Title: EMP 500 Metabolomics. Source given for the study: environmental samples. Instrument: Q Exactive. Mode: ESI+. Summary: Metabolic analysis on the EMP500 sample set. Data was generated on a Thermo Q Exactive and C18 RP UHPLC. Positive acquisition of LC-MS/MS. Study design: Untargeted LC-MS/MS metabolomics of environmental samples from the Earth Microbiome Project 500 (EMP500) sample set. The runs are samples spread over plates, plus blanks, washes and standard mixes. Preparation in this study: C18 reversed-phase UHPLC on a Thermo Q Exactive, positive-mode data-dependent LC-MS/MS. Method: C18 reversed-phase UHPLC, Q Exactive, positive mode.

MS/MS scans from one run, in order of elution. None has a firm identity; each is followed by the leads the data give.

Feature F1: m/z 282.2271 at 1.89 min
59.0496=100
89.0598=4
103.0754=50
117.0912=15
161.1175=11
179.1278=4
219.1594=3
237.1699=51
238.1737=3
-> Ion formula probably C13H32NO5+. Confidence 0.70.
Peak assignments: m/z 237.1699 C11H25O5+; m/z 117.0912 C6H13O2+; m/z 103.0754 C5H11O2+; m/z 89.0598 C4H9O2+; m/z 59.0496 C3H7O+

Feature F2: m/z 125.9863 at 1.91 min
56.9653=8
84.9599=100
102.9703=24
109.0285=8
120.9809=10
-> Reads as calcium adduct ion (CaC3H4NO2+). Confidence 0.65.

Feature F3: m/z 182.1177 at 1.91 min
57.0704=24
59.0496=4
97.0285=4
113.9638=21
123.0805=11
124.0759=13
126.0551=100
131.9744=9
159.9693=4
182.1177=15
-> C10H16NO2+; most likely C10H15NO2 as [M+H]+. No structure assigned. Confidence 0.85.
Peak assignments: m/z 182.1177 precursor; m/z 126.0551 C6H8NO2+; m/z 124.0759 C7H10NO+; m/z 123.0805 C8H11O+; m/z 97.0285 C5H5O2+; m/z 59.0496 C3H7O+; m/z 57.0704 C4H9+

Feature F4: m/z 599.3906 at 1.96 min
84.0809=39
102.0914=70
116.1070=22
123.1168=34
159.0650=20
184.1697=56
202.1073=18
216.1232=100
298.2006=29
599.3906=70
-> By mass alone: 123.1168 C9H15+, 84.0809 C5H10N+. Formula candidates: C31H55N2O9+ (94% of fragment height).

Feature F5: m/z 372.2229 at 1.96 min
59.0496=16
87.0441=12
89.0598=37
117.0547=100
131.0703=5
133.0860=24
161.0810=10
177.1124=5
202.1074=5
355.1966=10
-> Likely COC(=O)COCCOCCOCCOCCOCCOCCO (C15H30O9, [M+NH4]+). Confidence 0.72.
Ranked candidates for C15H30O9 [M+NH4]+: 72% COC(=O)COCCOCCOCCOCCOCCOCCO; 5% O=C(O)CCOCCOCCOCCOCCOCCOCCO; 23% other
Peak assignments: m/z 355.1966 C15H31O9+; m/z 202.1074 C9H16NO4+; m/z 177.1124 C8H17O4+ (*CCOCCOCCOCCO); m/z 161.0810 C7H13O4+; m/z 133.0860 C6H13O3+ (*CCOCCOCCO); m/z 131.0703 C6H11O3+; m/z 117.0547 C5H9O3+; m/z 89.0598 C4H9O2+ (*CCOCCO); m/z 87.0441 C4H7O2+; m/z 59.0496 C3H7O+

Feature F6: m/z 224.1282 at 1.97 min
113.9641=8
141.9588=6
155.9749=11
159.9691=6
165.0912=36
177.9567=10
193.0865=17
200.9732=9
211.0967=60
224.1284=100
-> Ion formula probably C12H18NO3+.

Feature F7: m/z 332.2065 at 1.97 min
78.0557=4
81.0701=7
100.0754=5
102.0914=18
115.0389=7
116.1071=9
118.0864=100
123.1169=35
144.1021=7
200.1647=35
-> Ion formula probably C16H30NO6+. Confidence 0.68.
Peak assignments: m/z 200.1647 C11H22NO2+; m/z 144.1021 C7H14NO2+; m/z 123.1169 C9H15+; m/z 118.0864 C5H12NO2+; m/z 116.1071 C6H14NO+; m/z 115.0389 C5H7O3+; m/z 102.0914 C5H12NO+; m/z 100.0754 C5H10NO+; m/z 81.0701 C6H9+

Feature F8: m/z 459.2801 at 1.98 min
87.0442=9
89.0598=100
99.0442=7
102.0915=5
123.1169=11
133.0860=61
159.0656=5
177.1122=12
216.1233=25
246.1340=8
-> [M+H]+ of C20H42O11; best candidate, uncertain: decaethylene glycol, OCCOCCOCCOCCOCCOCCOCCOCCOCCOCCO. Likely class: Organooxygen compounds. Confidence 0.64.
Ranked candidates for C20H42O11 [M+H]+: 64% decaethylene glycol, OCCOCCOCCOCCOCCOCCOCCOCCOCCOCCO; 36% other
Peak assignments: m/z 177.1122 C8H17O4+; m/z 159.0656 C7H11O4+; m/z 133.0860 C6H13O3+; m/z 123.1169 C9H15+; m/z 99.0442 C5H7O2+; m/z 89.0598 C4H9O2+; m/z 87.0442 C4H7O2+

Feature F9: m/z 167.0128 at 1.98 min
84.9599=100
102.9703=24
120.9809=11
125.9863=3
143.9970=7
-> Reads as calcium adduct ion (CaC5H7N2O2+). Confidence 0.89.

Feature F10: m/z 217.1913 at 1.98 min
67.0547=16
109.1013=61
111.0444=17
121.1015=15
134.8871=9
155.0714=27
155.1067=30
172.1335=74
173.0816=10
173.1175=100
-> Ion formula probably C11H25N2O2+. This scan alone may not settle the call. Confidence 0.85.
Peak assignments: m/z 172.1335 C9H18NO2+; m/z 121.1015 C9H13+; m/z 111.0444 C6H7O2+; m/z 109.1013 C8H13+; m/z 67.0547 C5H7+

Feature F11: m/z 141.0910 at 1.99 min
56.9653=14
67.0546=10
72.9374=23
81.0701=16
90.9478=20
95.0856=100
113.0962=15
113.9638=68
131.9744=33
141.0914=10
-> C8H13O2+; most likely C8H12O2 as [M+H]+. No structure assigned. Much of the strong signal is not assigned to this ion.

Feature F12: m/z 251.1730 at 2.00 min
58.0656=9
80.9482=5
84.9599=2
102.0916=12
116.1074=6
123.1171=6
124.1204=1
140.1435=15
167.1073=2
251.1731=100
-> [M+Na]+ of C12H24N2O2; best candidate, uncertain: N-[6-(propanoylamino)hexyl]propanamide, CCC(=O)NCCCCCCNC(=O)CC. Likely class: Carboxylic acids and derivatives. This ion alone may not settle the call. Confidence 0.69.
Peak assignments: m/z 251.1731 precursor; m/z 167.1073 C10H15O2+; m/z 140.1435 C9H18N+; m/z 123.1171 C9H15+; m/z 116.1074 C6H14NO+; m/z 102.0916 C5H12NO+; m/z 58.0656 C3H8N+

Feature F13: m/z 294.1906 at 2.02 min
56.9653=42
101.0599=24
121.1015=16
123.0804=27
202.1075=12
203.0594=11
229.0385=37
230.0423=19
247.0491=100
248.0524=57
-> Ion formula probably C13H28NO6+. This scan alone may not settle the call. Much of the strong signal is not assigned to this ion.

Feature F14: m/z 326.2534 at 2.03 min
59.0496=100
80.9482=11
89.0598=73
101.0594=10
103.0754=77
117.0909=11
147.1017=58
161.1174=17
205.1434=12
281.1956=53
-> Ion formula probably C15H36NO6+. Confidence 0.62.
Peak assignments: m/z 281.1956 C13H29O6+; m/z 161.1174 C8H17O3+; m/z 147.1017 C7H15O3+; m/z 117.0909 C6H13O2+; m/z 103.0754 C5H11O2+; m/z 101.0594 C5H9O2+; m/z 89.0598 C4H9O2+; m/z 59.0496 C3H7O+

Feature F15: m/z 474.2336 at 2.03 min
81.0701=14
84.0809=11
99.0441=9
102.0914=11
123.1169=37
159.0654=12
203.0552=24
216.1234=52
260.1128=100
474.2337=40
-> Ion formula probably C22H36NO10+. Confidence 0.70.
Peak assignments: m/z 474.2337 precursor; m/z 260.1128 C11H18NO6+; m/z 216.1234 C10H18NO4+; m/z 203.0552 C8H11O6+; m/z 159.0654 C7H11O4+; m/z 123.1169 C9H15+; m/z 102.0914 C5H12NO+; m/z 99.0441 C5H7O2+; m/z 84.0809 C5H10N+; m/z 81.0701 C6H9+

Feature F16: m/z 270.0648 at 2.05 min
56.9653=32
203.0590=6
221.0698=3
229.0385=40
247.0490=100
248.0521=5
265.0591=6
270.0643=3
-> Reads as calcium adduct ion (CaC10H16NO5+). Confidence 0.78.

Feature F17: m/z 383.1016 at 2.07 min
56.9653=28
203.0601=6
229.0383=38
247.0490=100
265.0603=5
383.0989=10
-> Formula candidates: C15H19N4O6S+ (77% of fragment height).

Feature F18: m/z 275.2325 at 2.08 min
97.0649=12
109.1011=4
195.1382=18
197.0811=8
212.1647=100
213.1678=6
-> Ion formula probably C14H31N2O3+. Confidence 0.51.
Peak assignments: m/z 212.1647 C12H22NO2+; m/z 109.1011 C8H13+; m/z 97.0649 C6H9O+

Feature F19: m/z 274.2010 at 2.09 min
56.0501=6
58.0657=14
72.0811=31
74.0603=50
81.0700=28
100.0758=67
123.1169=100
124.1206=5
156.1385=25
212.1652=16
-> C14H28NO4+; most likely C14H27NO4 as [M+H]+. No structure assigned. Confidence 0.73.
Peak assignments: m/z 212.1652 C12H22NO2+; m/z 156.1385 C9H18NO+; m/z 123.1169 C9H15+; m/z 100.0758 C5H10NO+; m/z 81.0700 C6H9+; m/z 74.0603 C3H8NO+; m/z 72.0811 C4H10N+; m/z 58.0657 C3H8N+; m/z 56.0501 C3H6N+

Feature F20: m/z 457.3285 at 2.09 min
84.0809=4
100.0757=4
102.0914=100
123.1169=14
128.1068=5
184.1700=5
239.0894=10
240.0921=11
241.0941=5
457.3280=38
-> Ion formula probably C24H45N2O6+. Confidence 0.54.
Ranked candidates for C24H44N2O6 [M+H]+: 30% bis[1-(2-hydroxyethyl)-2,2,6,6-tetramethylpiperidin-4-yl], CC1(C)CC(OC(=O)C(=O)OC2CC(C)(C)N(CCO)C(C)(C)C2)CC(C)(C)N1CCO; 70% other
Peak assignments: m/z 457.3280 precursor; m/z 184.1700 C11H22NO+; m/z 128.1068 C7H14NO+; m/z 123.1169 C9H15+; m/z 102.0914 C5H12NO+

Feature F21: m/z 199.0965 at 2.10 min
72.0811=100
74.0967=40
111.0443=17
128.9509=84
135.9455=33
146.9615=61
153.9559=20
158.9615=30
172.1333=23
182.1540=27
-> The ion is C10H15O4+. This scan alone may not settle the call. Much of the strong signal is not assigned to this ion.

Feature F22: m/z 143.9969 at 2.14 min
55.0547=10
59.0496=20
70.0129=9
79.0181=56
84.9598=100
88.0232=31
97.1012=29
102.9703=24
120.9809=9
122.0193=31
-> By mass alone: 79.0181 C5H3O+.

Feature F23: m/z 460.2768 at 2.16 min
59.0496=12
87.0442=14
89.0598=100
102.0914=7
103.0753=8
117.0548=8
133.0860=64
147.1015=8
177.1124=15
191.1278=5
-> C19H42NO11+; most likely C19H38O11 as [M+NH4]+. No structure assigned. Confidence 0.81.
Ranked candidates for C19H38O11 [M+NH4]+: 48% O=C(O)CCOCCOCCOCCOCCOCCOCCOCCOCCO; 13% COC(=O)COCCOCCOCCOCCOCCOCCOCCOCCO; 39% other
Peak assignments: m/z 191.1278 C9H19O4+; m/z 177.1124 C8H17O4+; m/z 147.1015 C7H15O3+; m/z 133.0860 C6H13O3+; m/z 117.0548 C5H9O3+; m/z 103.0753 C5H11O2+; m/z 89.0598 C4H9O2+; m/z 87.0442 C4H7O2+; m/z 59.0496 C3H7O+

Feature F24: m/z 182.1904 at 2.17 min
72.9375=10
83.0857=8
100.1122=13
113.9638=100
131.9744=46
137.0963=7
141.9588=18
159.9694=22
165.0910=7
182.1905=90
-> Ion formula probably C12H24N+. Much of the strong signal is not assigned to this ion.

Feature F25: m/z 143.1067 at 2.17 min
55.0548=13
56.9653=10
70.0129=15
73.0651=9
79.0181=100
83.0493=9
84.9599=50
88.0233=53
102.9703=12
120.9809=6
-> The ion is C8H15O2+. May be an in-source fragment. Much of the strong signal is not assigned to this ion.

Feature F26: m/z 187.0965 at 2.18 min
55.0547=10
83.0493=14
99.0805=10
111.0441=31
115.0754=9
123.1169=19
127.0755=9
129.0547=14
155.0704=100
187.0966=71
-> C9H15O4+; most likely C9H14O4 as [M+H]+. No structure assigned. Confidence 0.72.
Peak assignments: m/z 187.0966 precursor; m/z 155.0704 C8H11O3+; m/z 129.0547 C6H9O3+; m/z 127.0755 C7H11O2+; m/z 115.0754 C6H11O2+; m/z 111.0441 C6H7O2+; m/z 99.0805 C6H11O+; m/z 83.0493 C5H7O+; m/z 55.0547 C4H7+

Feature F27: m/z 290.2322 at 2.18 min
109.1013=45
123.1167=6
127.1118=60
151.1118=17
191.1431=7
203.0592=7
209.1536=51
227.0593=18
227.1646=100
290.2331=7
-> Ion formula probably C15H32NO4+. Confidence 0.85.
Peak assignments: m/z 290.2331 precursor; m/z 227.1646 C13H23O3+; m/z 209.1536 C13H21O2+; m/z 191.1431 C13H19O+; m/z 151.1118 C10H15O+; m/z 127.1118 C8H15O+; m/z 123.1167 C9H15+; m/z 109.1013 C8H13+

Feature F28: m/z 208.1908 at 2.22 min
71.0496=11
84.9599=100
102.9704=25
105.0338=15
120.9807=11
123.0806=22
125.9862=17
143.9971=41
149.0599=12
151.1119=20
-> Ion formula probably C10H26NO3+. The call may need more than this one scan. Much of the strong signal is not assigned to this ion.

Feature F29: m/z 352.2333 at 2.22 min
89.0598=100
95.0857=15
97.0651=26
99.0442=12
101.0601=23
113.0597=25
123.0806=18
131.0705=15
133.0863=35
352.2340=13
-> C16H34NO7+; most likely C16H30O7 as [M+NH4]+. No structure assigned. Confidence 0.86.
Peak assignments: m/z 352.2340 precursor; m/z 133.0863 C6H13O3+; m/z 131.0705 C6H11O3+; m/z 123.0806 C8H11O+; m/z 113.0597 C6H9O2+; m/z 101.0601 C5H9O2+; m/z 99.0442 C5H7O2+; m/z 97.0651 C6H9O+; m/z 95.0857 C7H11+; m/z 89.0598 C4H9O2+

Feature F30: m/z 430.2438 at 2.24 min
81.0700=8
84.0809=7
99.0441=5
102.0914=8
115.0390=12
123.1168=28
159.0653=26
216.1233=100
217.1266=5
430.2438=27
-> Likely COC(=O)CCC(=O)OCCN1C(C)(C)CC(OC(=O)CCC(=O)OC)CC1(C)C (C21H35NO8, [M+H]+). Likely class: Carboxylic acids and derivatives. Confidence 0.78.
Ranked candidates for C21H35NO8 [M+H]+: 78% COC(=O)CCC(=O)OCCN1C(C)(C)CC(OC(=O)CCC(=O)OC)CC1(C)C; 22% other
Peak assignments: m/z 430.2438 precursor; m/z 216.1233 C10H18NO4+; m/z 159.0653 C7H11O4+ (*CCOC(=O)CCC(=O)OC); m/z 123.1168 C9H15+; m/z 115.0390 C5H7O3+ (*C(=O)CCC(=O)OC); m/z 102.0914 C5H12NO+; m/z 99.0441 C5H7O2+; m/z 84.0809 C5H10N+ tetrahydropyridinium (piperidine type); m/z 81.0700 C6H9+

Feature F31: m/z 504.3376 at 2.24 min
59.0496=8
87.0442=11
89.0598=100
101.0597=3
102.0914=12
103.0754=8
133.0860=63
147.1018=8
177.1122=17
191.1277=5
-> [M+NH4]+ of C22H46O11; best candidate, uncertain: CCOCCOCCOCCOCCOCCOCCOCCOCCOCCOCCO. Confidence 0.61.
Ranked candidates for C22H46O11 [M+NH4]+: 61% CCOCCOCCOCCOCCOCCOCCOCCOCCOCCOCCO; 3% OCCOCCOCCOCCOCCCCOCCOCCOCCOCCOCCO; 36% other
Peak assignments: m/z 191.1277 C9H19O4+; m/z 177.1122 C8H17O4+; m/z 147.1018 C7H15O3+; m/z 133.0860 C6H13O3+; m/z 103.0754 C5H11O2+; m/z 89.0598 C4H9O2+; m/z 87.0442 C4H7O2+; m/z 59.0496 C3H7O+

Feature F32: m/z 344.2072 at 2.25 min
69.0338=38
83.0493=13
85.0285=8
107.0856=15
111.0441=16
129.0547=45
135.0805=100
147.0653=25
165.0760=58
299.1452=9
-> Ion formula probably C17H30NO6+. Confidence 0.64.
Peak assignments: m/z 165.0760 C6H13O5+; m/z 147.0653 C6H11O4+; m/z 135.0805 C9H11O+; m/z 129.0547 C6H9O3+; m/z 111.0441 C6H7O2+; m/z 107.0856 C8H11+; m/z 85.0285 C4H5O2+; m/z 83.0493 C5H7O+; m/z 69.0338 C4H5O+

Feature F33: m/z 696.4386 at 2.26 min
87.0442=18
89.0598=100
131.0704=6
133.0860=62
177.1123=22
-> Likely HO-PEG15-OH, OCCOCCOCCOCCOCCOCCOCCOCCOCCOCCOCCOCCOCCOCCOCCO (C30H62O16, [M+NH4]+). Confidence 0.89.
Ranked candidates for C30H62O16 [M+NH4]+: 89% HO-PEG15-OH, OCCOCCOCCOCCOCCOCCOCCOCCOCCOCCOCCOCCOCCOCCOCCO; 11% other
Peak assignments: m/z 177.1123 C8H17O4+ (*CCOCCOCCOCCO); m/z 133.0860 C6H13O3+ (*CCOCCOCCO); m/z 131.0704 C6H11O3+; m/z 89.0598 C4H9O2+ (*CCOCCO); m/z 87.0442 C4H7O2+

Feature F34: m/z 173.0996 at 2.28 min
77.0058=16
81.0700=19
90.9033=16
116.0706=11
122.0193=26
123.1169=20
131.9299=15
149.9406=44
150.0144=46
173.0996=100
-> Ion formula probably C9H17OS+. This scan alone may not settle the call. Much of the strong signal is not assigned to this ion.
